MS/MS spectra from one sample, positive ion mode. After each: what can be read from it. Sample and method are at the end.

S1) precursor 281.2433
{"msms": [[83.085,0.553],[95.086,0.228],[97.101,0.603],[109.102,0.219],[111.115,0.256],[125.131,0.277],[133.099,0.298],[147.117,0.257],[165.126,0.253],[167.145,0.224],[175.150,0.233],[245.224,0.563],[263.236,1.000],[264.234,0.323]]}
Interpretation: Unassigned. It comes off at 6.0 min.

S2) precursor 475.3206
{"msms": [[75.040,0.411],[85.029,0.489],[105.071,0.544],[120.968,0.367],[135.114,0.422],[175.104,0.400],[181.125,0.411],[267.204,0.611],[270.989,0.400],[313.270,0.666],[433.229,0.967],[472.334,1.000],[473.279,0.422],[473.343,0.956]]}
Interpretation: Mass differences fit C6H10O5 to 313.270. Small ions: 105.071 C8H9+, 85.029 C4H5O2+. It comes off at 6.0 min.

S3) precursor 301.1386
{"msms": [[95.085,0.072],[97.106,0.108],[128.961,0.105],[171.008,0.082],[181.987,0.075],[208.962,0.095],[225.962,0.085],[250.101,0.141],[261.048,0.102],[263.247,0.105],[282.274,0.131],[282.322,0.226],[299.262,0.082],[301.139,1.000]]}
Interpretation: Ion formula probably C16H22NaO4+. A better scan would help confirm this. It comes off at 6.1 min.

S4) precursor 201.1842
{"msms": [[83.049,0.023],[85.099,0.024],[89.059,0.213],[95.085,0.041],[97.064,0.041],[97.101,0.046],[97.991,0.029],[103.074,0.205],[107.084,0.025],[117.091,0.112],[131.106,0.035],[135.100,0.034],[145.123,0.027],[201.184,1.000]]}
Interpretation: Likely formula C12H24O2 ([M+H]+, ion C12H25O2+). Estimated probability 0.97. It comes off at 6.1 min.
Structure candidates for C12H24O2 [M+H]+, most likely first: Dodecanoic acid, CCCCCCCCCCCC(=O)O: 0.30; something else: 0.70
Peak assignments: 83.049 C5H7O+; 95.085 C7H11+; 97.064 C6H9O+; 97.101 C7H13+; 103.074 C5H11O2+ (C7H14 lost); 107.084 C8H11+ (C4H14O2 lost); 117.091 C6H13O2+ (C6H12 lost); 131.106 C7H15O2+ (C5H10 lost); 145.123 C8H17O2+ (C4H8 lost); 201.184 C12H25O2+ (precursor)

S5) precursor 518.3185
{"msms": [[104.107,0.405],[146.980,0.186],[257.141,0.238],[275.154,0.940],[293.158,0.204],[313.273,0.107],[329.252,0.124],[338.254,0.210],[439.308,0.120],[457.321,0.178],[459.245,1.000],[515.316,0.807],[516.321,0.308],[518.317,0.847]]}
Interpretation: Mass differences fit C3H9N to 459.245, C6H12O6 to 338.254. Small ions: 104.107 C5H14NO+. Commonly read as 104.107 (choline), though other structures fit. It comes off at 6.1 min.

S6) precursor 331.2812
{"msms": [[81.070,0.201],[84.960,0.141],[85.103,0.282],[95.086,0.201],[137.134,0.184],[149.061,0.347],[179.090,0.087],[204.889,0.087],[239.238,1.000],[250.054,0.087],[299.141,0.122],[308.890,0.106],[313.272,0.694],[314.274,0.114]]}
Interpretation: Mass differences fit H2O to 313.272. Small ions: 95.086 C7H11+, 85.103 C6H13+, 81.070 C6H9+. It comes off at 6.1 min.

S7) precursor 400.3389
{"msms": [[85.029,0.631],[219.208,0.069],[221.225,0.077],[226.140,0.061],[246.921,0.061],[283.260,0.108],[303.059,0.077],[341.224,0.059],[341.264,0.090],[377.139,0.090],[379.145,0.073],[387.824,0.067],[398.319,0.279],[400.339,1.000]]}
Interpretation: Composition C23H46NO4+; not identified further. A better scan would help confirm this. It comes off at 6.2 min.

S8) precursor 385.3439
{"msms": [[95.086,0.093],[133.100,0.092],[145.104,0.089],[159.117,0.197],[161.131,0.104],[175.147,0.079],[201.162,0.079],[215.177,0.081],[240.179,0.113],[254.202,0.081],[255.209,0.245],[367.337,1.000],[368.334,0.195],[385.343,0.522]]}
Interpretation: Small ions: 159.117 C12H15+, 95.086 C7H11+. Candidate ion formulas, none certain: C27H45O+ (50% of fragment height). It comes off at 6.2 min.

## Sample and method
Organism: Homo sapiens
Mass spectrometer: impact
Clinical group: healthy
Time: day 6
Material: feces
Extract: ethanol-water (9:1)
Method: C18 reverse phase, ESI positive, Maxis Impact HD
Title: Malawi Legume Study
